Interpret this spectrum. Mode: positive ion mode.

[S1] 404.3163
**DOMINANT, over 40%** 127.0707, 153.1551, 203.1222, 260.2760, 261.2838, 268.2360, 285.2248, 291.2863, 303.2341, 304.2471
Ion formula probably C25H42NO3+. Much of the strong signal is not assigned to this ion. RT 309 s.

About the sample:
Listed for the study as a whole: Acropora, Porites
Instrument: maXis
Run details: transect sample: E; method: maXis qTOF positive mode; setting: Vostok island; material: coral or algae tissue disc; extract: 70% methanol
Data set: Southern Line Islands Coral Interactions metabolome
